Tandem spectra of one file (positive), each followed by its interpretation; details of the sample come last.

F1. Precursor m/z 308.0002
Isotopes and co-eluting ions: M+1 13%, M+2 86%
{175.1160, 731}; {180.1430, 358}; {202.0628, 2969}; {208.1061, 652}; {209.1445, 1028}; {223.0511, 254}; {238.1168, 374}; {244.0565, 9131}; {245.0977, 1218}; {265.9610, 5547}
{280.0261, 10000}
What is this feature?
Likely inorganic or metal-containing ion. This scan alone may not settle the call. Retention time: 367 s. CE 35.

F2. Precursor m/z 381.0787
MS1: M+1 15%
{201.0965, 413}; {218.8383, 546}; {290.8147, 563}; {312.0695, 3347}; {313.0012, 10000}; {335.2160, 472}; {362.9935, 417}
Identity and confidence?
Likely inorganic or metal-containing ion. This scan alone may not settle the call. Retention time: 377 s. CE 35.

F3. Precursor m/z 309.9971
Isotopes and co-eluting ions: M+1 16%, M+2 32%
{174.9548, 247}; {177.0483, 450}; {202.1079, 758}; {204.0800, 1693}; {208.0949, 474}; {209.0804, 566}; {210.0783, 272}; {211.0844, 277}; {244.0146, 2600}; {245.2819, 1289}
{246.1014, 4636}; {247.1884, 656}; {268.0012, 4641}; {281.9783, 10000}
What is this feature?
Likely inorganic or metal-containing ion. This scan alone may not settle the call. Retention time: 367 s. CE 35.

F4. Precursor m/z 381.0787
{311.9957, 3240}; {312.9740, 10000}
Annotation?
Likely inorganic or metal-containing ion. This scan alone may not settle the call. Retention time: 411 s. CE 35.

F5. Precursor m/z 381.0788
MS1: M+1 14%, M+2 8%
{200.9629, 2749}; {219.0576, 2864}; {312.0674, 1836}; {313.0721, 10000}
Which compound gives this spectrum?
Likely inorganic or metal-containing ion. This scan alone may not settle the call. Retention time: 392 s. CE 35.

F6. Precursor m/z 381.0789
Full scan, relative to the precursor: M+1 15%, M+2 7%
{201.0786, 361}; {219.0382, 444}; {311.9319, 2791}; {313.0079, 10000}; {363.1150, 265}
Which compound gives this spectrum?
Likely inorganic or metal-containing ion. This scan alone may not settle the call. Retention time: 406 s. CE 35.

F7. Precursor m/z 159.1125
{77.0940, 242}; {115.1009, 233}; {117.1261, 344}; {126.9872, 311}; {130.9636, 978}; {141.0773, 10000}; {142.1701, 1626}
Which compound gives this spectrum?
Ion C7H15N2O2+, likely [M+H]+ of C7H14N2O2; structure open. This scan alone may not settle the call. Retention time: 438 s. CE 35.

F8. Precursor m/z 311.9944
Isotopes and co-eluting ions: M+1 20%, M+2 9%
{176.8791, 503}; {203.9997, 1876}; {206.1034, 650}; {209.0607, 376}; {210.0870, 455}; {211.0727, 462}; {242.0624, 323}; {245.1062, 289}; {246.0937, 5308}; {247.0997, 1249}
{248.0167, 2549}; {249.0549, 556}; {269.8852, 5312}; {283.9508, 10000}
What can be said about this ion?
Likely inorganic or metal-containing ion. This scan alone may not settle the call. Retention time: 368 s. CE 35.

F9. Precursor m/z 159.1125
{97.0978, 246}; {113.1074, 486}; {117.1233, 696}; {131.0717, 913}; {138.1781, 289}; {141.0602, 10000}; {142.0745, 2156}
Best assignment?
Composition C7H15N2O2+; not identified further. This scan alone may not settle the call. Much of the strong signal is not assigned to this ion. Retention time: 433 s. CE 35.

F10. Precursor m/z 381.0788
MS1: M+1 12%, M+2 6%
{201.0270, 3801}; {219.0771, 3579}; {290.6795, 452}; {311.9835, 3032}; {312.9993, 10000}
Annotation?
Likely inorganic or metal-containing ion. This scan alone may not settle the call. Retention time: 384 s. CE 35.

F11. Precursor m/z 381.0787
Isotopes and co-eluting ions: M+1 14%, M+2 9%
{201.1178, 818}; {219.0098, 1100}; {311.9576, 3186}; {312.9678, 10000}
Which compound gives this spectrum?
Likely inorganic or metal-containing ion. This scan alone may not settle the call. Retention time: 402 s. CE 35.

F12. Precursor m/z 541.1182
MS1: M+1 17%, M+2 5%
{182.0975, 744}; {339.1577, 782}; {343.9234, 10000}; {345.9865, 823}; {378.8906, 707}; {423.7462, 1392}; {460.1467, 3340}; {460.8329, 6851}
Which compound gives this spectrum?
Likely inorganic or metal-containing ion. Retention time: 414 s. CE 35.

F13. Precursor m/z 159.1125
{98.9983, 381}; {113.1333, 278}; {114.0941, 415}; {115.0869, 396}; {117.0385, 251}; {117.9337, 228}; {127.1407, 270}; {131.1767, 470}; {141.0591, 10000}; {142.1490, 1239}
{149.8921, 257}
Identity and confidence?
Composition C7H15N2O2+; not identified further. This scan alone may not settle the call. Much of the strong signal is not assigned to this ion. Retention time: 431 s. CE 35.

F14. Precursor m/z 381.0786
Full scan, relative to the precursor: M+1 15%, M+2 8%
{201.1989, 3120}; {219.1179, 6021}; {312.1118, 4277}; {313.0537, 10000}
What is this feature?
Likely inorganic or metal-containing ion. This scan alone may not settle the call. Retention time: 383 s. CE 35.

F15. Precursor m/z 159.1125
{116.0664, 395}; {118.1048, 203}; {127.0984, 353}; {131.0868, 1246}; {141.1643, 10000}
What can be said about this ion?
Composition C7H15N2O2+; not identified further. This scan alone may not settle the call. Much of the strong signal is not assigned to this ion. Retention time: 429 s. CE 35.

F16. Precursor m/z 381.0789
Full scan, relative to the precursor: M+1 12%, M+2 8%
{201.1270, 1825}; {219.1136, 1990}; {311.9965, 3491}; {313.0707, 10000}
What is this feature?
Likely inorganic or metal-containing ion. This scan alone may not settle the call. Retention time: 396 s. CE 35.

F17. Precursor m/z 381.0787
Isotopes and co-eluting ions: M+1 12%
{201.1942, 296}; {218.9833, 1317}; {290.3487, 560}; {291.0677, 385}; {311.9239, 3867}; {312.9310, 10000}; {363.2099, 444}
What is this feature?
Likely inorganic or metal-containing ion. This scan alone may not settle the call. Retention time: 378 s. CE 35.

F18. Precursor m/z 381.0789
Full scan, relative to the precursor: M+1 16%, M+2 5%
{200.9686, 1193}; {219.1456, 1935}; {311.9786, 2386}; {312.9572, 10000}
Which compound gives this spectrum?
Likely inorganic or metal-containing ion. Retention time: 398 s. CE 35.

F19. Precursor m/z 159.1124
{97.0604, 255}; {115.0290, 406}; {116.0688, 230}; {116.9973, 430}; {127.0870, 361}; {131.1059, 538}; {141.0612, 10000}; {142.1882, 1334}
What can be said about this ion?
Composition C7H15N2O2+; not identified further. This scan alone may not settle the call. Much of the strong signal is not assigned to this ion. Retention time: 423 s. CE 35.

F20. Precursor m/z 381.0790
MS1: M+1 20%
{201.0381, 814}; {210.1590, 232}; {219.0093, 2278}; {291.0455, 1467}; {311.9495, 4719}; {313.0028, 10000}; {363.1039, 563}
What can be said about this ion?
Likely inorganic or metal-containing ion. This scan alone may not settle the call. Retention time: 376 s. CE 35.

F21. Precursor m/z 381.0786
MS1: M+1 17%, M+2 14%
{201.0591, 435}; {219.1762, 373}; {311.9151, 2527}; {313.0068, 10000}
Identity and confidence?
Likely inorganic or metal-containing ion. This scan alone may not settle the call. Retention time: 407 s. CE 35.

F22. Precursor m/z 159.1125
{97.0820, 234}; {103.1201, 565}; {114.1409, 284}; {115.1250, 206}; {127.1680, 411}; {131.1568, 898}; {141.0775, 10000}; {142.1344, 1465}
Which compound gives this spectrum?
Ion C7H15N2O2+, likely [M+H]+ of C7H14N2O2; structure open. This scan alone may not settle the call. Retention time: 425 s. CE 35.

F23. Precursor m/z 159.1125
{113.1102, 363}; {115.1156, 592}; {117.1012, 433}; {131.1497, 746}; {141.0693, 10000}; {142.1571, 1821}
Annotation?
Composition C7H15N2O2+; not identified further. This scan alone may not settle the call. Much of the strong signal is not assigned to this ion. Retention time: 436 s. CE 35.

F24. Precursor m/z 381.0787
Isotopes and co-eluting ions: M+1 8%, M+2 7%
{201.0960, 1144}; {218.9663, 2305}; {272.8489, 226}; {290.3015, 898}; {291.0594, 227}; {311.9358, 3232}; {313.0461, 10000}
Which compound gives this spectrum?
Likely inorganic or metal-containing ion. This scan alone may not settle the call. Retention time: 381 s. CE 35.

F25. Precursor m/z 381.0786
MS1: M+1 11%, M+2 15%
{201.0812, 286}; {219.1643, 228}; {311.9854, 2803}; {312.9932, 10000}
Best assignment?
Likely inorganic or metal-containing ion. This scan alone may not settle the call. Retention time: 409 s. CE 35.

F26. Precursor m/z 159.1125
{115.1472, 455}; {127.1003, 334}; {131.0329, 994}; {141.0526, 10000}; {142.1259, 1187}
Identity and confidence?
Composition C7H15N2O2+; not identified further. This scan alone may not settle the call. Much of the strong signal is not assigned to this ion. Retention time: 427 s. CE 35.

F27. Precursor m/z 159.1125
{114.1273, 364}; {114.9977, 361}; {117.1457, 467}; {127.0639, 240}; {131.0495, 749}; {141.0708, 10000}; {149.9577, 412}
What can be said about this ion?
Composition C7H15N2O2+; not identified further. This scan alone may not settle the call. Much of the strong signal is not assigned to this ion. Retention time: 435 s. CE 35.

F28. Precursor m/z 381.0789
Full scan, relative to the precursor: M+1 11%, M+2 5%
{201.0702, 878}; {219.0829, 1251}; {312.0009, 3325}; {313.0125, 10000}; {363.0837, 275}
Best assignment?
Likely inorganic or metal-containing ion. This scan alone may not settle the call. Retention time: 400 s. CE 35.

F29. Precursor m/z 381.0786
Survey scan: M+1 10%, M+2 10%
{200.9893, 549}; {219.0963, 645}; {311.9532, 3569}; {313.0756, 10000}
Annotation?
Likely inorganic or metal-containing ion. This scan alone may not settle the call. Retention time: 404 s. CE 35.

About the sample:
Study organism: Brassica oleracea var. capitata
MS platform: LTQ-FT (Thermo Fisher Scientific)
Sample: tissue: leaf; organism: Brassica oleracea var. capitata; cultivar: YR Tenkuu
Data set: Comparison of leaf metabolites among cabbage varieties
